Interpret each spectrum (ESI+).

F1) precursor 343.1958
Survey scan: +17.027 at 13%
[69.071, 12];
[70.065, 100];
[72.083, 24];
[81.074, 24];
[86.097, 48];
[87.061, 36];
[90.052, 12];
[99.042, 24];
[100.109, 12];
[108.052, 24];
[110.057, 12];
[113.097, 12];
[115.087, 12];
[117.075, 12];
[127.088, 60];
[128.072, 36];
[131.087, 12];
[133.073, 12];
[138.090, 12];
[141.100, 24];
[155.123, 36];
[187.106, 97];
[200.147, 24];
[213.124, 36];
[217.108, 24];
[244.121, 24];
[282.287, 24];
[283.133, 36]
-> Best ion formula, uncertain: C15H27N4O5+. The call may need more than this one scan. Confidence 0.78. Elutes at 1.7 min.
Ranked candidates for C15H26N4O5 [M+H]+: Asn-Ile-Pro, CCC(C)C(NC(=O)C(N)CC(N)=O)C(=O)N1CCCC1C(=O)O, p=0.21; not listed, p=0.79
Peaks: 69.071 = C5H9+; 70.065 = C4H8N+; 72.083 = C4H10N+; 86.097 = C5H12N+; 113.097 = C7H13O+; 115.087 = C5H11N2O+; 127.088 = C6H11N2O+; 128.072 = C6H10NO2+; 131.087 = C10H11+; 200.147 = C14H18N+; 213.124 = C10H17N2O3+; 217.108 = C10H17O5+; 244.121 = C11H18NO5+ (loss of C4H9N3); 283.133 = C13H19N2O5+ (loss of C2H8N2)

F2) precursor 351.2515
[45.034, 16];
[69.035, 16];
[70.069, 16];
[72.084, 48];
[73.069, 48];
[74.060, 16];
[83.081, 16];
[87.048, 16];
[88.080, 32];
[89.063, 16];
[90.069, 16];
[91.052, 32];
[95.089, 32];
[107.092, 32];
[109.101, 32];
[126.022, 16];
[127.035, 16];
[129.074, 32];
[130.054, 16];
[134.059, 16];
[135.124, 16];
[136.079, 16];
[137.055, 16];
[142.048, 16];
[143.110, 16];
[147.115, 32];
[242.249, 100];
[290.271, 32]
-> Fragments with one fitting formula: 74.060 C3H8NO+, 69.035 C4H5O+, 45.034 C2H5O+. Elutes at 1.7 min.

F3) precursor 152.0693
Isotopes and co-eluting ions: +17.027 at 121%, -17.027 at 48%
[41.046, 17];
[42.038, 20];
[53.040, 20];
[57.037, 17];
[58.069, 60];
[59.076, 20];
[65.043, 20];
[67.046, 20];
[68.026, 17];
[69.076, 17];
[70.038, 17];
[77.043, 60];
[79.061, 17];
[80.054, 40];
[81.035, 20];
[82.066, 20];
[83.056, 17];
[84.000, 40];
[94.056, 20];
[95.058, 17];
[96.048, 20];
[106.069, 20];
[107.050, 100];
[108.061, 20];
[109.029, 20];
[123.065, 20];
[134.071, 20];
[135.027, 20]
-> Best ion formula, uncertain: C8H10NO2+. Some main peaks are unassigned, so the spectrum may be mixed. Elutes at 1.7 min.

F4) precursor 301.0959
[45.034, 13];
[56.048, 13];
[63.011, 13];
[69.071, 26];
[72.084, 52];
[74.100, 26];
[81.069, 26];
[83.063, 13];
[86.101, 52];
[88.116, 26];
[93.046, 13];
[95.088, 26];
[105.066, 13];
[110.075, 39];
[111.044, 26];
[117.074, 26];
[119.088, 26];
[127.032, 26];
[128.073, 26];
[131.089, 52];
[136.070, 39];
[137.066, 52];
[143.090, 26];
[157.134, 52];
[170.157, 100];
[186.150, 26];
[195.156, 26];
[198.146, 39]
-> Fragments with one fitting formula: 105.066 C3H9N2O2+, 95.088 C7H11+, 69.071 C5H9+, 45.034 C2H5O+. The spectrum may be mixed. Elutes at 1.7 min.

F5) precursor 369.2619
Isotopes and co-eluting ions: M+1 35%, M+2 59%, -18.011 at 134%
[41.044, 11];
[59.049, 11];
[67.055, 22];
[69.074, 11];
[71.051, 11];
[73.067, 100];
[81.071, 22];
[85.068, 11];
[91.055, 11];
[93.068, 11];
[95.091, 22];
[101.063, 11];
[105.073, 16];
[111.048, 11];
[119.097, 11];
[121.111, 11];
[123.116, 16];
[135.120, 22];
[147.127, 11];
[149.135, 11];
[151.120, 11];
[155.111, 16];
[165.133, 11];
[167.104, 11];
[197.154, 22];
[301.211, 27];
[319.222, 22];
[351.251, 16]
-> Fragments with one fitting formula: 149.135 C11H17+, 81.071 C6H9+, 73.067 C4H9O+, 71.051 C4H7O+, 67.055 C5H7+, 59.049 C3H7O+. Elutes at 1.7 min.

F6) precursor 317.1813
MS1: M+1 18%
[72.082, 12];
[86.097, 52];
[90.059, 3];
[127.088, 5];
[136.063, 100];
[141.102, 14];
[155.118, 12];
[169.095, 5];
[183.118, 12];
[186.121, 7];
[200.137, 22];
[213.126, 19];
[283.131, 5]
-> Best ion formula, uncertain: C13H25N4O5+. The call may need more than this one scan. Confidence 0.78. Elutes at 1.7 min.
Peaks: 72.082 = C4H10N+; 86.097 = C5H12N+; 127.088 = C6H11N2O+; 136.063 = C4H10NO4+; 155.118 = C8H15N2O+; 213.126 = C10H17N2O3+

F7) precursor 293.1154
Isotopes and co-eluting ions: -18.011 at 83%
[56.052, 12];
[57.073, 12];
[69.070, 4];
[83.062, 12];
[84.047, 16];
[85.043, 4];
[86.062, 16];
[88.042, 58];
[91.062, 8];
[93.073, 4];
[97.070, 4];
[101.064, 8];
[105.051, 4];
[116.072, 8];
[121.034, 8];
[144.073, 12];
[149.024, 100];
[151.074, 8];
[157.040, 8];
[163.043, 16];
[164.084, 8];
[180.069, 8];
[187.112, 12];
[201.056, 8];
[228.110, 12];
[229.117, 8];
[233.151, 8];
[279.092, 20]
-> Fragments with one fitting formula: 116.072 C5H10NO2+, 86.062 C4H8NO+, 83.062 C4H7N2+. Elutes at 1.7 min.

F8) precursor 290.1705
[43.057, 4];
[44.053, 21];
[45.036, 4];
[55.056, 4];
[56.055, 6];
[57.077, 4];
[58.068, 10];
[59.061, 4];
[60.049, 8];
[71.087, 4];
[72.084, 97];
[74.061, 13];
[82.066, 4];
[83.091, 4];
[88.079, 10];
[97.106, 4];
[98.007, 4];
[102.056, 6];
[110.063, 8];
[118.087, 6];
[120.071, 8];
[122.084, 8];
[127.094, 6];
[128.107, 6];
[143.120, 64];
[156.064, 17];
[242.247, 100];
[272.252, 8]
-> Likely formula C12H23N3O5 ([M+H]+, ion C12H24N3O5+). Some main peaks are unassigned, so the spectrum may be mixed. Elutes at 1.7 min.

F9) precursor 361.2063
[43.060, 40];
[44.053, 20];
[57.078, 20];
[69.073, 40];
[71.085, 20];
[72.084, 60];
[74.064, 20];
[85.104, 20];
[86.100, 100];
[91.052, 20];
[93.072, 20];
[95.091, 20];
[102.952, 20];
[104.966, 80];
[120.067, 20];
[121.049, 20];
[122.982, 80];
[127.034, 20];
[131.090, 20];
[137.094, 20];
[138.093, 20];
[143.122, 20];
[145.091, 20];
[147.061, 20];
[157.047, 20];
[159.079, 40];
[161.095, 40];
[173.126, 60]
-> Fragments with one fitting formula: 120.067 C4H10NO3+, 93.072 C7H9+, 71.085 C5H11+. Elutes at 1.7 min.

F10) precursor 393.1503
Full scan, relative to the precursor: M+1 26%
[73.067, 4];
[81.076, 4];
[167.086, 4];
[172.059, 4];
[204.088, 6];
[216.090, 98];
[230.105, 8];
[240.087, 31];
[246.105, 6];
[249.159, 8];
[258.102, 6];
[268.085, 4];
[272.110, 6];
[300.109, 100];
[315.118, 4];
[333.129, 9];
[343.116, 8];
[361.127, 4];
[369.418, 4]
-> Tentatively COC(=O)NC(C(=O)OC)C(O)Cc1c(C)nc2n(C)c3nc[nH]c3c(=O)n12 (C16H20N6O6, [M+H]+). A better scan would help confirm this. Confidence 0.61. Elutes at 1.7 min.
Ranked candidates for C16H20N6O6 [M+H]+: COC(=O)NC(C(=O)OC)C(O)Cc1c(C)nc2n(C)c3nc[nH]c3c(=O)n12, p=0.61; not listed, p=0.39
Peaks: 343.116 = C15H15N6O4+ (loss of CH6O2)

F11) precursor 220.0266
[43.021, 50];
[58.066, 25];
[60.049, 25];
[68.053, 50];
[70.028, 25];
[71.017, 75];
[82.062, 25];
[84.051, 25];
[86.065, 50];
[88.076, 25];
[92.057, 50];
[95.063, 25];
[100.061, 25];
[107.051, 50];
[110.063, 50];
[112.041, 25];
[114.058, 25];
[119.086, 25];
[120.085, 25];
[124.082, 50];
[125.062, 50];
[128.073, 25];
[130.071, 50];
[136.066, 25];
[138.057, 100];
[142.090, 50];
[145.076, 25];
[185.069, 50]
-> Fragments with one fitting formula: 70.028 C3H4NO+, 58.066 C3H8N+. Elutes at 1.7 min.

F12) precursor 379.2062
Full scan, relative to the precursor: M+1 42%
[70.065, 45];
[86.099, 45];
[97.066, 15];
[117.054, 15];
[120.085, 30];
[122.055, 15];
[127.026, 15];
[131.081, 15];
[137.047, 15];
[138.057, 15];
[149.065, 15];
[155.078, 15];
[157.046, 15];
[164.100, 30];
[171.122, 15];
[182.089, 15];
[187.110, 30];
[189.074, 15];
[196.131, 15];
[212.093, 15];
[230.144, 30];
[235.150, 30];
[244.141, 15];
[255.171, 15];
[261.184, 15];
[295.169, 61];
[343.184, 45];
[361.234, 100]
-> Fragments with one fitting formula: 86.099 C5H12N+, 70.065 C4H8N+. Elutes at 1.7 min.

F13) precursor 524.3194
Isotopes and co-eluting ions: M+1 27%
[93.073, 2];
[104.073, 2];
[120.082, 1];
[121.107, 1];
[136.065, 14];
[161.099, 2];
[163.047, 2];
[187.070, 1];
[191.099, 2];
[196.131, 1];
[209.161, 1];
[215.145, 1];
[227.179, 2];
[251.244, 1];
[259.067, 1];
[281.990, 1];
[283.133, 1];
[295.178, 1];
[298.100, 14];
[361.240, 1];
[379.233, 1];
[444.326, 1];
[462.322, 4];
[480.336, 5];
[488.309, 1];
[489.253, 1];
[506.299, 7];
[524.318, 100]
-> Precursor loses CO2 to 480.336. Fragments with one fitting formula: 120.082 C8H10N+, 104.073 C4H10NO2+. Elutes at 1.7 min.

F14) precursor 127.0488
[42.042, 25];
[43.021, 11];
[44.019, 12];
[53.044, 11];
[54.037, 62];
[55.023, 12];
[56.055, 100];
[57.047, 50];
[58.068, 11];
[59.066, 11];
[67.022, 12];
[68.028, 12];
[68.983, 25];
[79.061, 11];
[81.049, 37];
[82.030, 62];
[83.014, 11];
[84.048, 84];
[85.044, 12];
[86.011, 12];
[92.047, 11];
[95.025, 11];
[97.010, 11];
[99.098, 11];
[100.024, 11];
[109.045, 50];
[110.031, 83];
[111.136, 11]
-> Precursor loses CH4O to 95.025. Elutes at 1.7 min.

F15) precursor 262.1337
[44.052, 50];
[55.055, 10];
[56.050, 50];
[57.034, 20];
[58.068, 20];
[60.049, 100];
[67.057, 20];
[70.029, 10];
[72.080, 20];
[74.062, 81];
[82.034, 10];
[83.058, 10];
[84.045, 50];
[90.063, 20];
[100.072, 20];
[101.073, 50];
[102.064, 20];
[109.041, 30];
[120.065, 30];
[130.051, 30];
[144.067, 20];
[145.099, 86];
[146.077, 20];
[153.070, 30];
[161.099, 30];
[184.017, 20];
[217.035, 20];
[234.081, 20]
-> Fragments with one fitting formula: 101.073 C4H9N2O+, 84.045 C4H6NO+, 72.080 C4H10N+, 70.029 C3H4NO+, 57.034 C3H5O+, 56.050 C3H6N+, 55.055 C4H7+. Elutes at 1.7 min.

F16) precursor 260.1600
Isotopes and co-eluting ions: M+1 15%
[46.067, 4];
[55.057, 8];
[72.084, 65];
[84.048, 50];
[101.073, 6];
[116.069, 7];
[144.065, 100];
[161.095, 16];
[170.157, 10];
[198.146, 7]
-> Fragments with one fitting formula: 101.073 C4H9N2O+. Elutes at 1.7 min.

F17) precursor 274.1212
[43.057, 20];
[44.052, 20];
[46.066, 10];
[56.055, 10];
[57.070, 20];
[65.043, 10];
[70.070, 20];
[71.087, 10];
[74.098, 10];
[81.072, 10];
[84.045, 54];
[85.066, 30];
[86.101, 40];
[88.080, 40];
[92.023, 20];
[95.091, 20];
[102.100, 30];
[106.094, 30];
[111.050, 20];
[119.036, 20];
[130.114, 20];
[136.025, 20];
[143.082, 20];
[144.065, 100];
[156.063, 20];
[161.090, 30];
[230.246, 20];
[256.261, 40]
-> Fragments with one fitting formula: 84.045 C4H6NO+, 81.072 C6H9+, 74.098 C4H12N+, 71.087 C5H11+, 57.070 C4H9+, 46.066 C2H8N+. Elutes at 1.7 min.

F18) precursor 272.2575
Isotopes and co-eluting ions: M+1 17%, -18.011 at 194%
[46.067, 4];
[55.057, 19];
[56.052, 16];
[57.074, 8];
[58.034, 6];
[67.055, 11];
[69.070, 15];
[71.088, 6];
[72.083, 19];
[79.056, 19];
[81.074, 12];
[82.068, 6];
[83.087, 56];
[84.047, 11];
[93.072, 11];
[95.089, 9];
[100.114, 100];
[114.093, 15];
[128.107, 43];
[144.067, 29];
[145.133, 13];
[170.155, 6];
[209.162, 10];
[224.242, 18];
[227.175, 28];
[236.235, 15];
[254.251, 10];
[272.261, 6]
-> Likely formula C16H33NO2 ([M+H]+, ion C16H34NO2+). Confidence 0.87. Elutes at 1.7 min.
Peaks: 67.055 = C5H7+; 69.070 = C5H9+; 72.083 = C4H10N+; 79.056 = C6H7+; 83.087 = C6H11+; 93.072 = C7H9+; 100.114 = C6H14N+; 114.093 = C6H12NO+; 128.107 = C7H14NO+; 170.155 = C10H20NO+; 254.251 = C16H32NO+ (loss of H2O); 272.261 = C16H34NO2+ precursor

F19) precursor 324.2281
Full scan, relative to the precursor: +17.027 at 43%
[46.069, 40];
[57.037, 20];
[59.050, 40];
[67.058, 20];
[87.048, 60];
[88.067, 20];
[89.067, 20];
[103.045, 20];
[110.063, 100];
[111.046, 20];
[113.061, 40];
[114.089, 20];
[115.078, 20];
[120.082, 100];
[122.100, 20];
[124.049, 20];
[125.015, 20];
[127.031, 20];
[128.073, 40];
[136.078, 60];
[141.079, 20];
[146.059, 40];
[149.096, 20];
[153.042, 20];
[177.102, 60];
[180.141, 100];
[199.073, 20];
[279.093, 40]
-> Fragments with one fitting formula: 120.082 C8H10N+, 59.050 C3H7O+. Elutes at 1.7 min.

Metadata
Source: Haliotis discus hannai
Acquired on: ABI Sciex 5600 TripleTOF
Material: hepatopancreas
Treatment: 31 °C acute heat for 3 hours
Method: positive ion mode, HILIC
Acclimation: 30 °C for 62 days
Sample metadata: heat exposure: group H exposure to 31°C for 3hours; chromatography: HILIC; Acquity UPLC BEH Amide (100 x 2.1mm, 1.7µm)
Project: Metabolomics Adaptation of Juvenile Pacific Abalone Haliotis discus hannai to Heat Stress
